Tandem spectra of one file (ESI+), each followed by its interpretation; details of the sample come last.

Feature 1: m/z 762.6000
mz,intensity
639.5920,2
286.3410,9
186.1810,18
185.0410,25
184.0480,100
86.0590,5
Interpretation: Ion formula C42H85NO8P+; adduct and structure open. Likely class: Glycerophospholipids. A better scan would help confirm this. Eluted at 33.8 min.
Assigned peaks: 86.0590 C4H8NO+

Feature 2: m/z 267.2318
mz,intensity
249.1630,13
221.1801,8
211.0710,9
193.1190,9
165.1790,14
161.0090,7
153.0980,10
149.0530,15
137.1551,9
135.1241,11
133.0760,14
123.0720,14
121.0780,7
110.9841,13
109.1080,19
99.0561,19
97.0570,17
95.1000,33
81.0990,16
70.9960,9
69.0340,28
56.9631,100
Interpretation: Tentative composition C17H31O2+. Much of the strong signal is not assigned to this ion. Eluted at 33.9 min.

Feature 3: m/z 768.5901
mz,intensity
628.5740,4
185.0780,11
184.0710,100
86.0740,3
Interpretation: Tentative composition C44H83NO7P+. Eluted at 33.9 min.

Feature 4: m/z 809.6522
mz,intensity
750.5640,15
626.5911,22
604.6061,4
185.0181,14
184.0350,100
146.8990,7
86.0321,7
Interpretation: Tentative composition C47H90N2O6P+. A better scan would help confirm this. Eluted at 33.8 min.

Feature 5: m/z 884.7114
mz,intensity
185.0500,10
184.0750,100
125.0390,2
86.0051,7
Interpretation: Tentative composition C51H99NO8P+. Eluted at 33.9 min.
Assigned peaks: 184.0750 C12H10NO+

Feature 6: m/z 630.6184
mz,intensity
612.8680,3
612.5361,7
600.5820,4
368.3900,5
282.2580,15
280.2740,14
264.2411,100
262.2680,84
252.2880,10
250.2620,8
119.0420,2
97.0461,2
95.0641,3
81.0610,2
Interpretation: Tentative composition C42H80NO2+. A better scan would help confirm this. Eluted at 33.9 min.

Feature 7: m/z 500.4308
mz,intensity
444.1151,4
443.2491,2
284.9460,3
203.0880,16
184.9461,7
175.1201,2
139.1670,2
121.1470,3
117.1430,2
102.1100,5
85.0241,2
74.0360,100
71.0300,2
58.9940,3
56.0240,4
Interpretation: Ranked ion formulas (unconfirmed): C29H58NO5+ (29% of fragment height). Eluted at 33.9 min.

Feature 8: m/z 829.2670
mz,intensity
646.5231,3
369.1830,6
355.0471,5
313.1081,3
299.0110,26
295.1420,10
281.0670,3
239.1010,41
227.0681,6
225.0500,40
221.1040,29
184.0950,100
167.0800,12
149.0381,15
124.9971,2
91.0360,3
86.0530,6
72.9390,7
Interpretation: Reads as siloxane background ion. A better scan would help confirm this. Eluted at 33.9 min.

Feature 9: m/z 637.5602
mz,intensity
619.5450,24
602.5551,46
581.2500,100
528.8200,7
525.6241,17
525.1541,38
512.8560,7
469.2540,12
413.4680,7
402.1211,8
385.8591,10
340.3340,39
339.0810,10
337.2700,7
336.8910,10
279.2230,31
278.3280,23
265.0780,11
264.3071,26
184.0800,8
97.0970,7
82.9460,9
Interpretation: Tentative composition C39H74NO5+. The selected precursor is its M+1 isotope peak. Eluted at 33.9 min.

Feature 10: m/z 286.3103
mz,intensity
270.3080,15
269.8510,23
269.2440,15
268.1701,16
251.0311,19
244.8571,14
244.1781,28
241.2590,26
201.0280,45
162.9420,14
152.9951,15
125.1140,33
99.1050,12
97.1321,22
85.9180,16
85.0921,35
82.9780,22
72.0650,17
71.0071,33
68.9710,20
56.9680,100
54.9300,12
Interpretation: Tentative composition C18H40NO+. Much of the strong signal is not assigned to this ion. Eluted at 33.9 min.

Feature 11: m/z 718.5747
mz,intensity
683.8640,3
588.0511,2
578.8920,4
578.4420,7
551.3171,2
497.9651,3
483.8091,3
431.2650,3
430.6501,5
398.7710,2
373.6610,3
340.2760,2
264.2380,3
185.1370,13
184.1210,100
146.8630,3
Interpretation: Tentative composition C40H81NO7P+. A better scan would help confirm this. Much of the strong signal is not assigned to this ion. Eluted at 33.8 min.

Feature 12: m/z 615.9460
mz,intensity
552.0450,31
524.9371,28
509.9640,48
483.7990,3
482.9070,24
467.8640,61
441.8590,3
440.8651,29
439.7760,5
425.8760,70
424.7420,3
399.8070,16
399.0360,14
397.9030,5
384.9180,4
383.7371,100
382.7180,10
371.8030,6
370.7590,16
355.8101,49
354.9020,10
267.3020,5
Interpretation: Reads as inorganic or metal-containing ion. Eluted at 33.9 min.

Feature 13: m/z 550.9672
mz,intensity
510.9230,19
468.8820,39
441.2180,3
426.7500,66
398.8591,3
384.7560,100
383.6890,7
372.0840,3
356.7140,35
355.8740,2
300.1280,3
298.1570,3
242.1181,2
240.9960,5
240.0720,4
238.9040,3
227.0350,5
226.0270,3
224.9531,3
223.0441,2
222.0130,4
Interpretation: Reads as inorganic or metal-containing ion. Eluted at 33.9 min.

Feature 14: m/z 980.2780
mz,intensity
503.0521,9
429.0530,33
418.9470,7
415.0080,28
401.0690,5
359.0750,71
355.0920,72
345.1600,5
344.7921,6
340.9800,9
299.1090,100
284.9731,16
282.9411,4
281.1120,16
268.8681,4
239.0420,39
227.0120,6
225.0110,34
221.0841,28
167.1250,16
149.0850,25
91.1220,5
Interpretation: Reads as siloxane background ion. A better scan would help confirm this. Eluted at 33.9 min.

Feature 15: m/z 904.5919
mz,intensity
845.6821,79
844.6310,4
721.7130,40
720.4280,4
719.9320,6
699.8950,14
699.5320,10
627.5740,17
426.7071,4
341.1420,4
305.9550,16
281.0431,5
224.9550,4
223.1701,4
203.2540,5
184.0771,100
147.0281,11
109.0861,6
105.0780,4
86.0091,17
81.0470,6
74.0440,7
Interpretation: Tentative composition C47H87NO13P+. Eluted at 33.9 min.

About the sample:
Species: Homo sapiens
Acquired on: Orbitrap Eclipse
Preparation in this study: NIST SRM 1950 plasma lipid extract, capillary nanoLC, nanoelectrospray, Orbitrap Eclipse; data-dependent MS/MS acquired in Orbitrap or linear ion trap.
Material: plasma (NIST SRM 1950 reference material)
Method: MS/MS in quadrupole linear ion trap
Data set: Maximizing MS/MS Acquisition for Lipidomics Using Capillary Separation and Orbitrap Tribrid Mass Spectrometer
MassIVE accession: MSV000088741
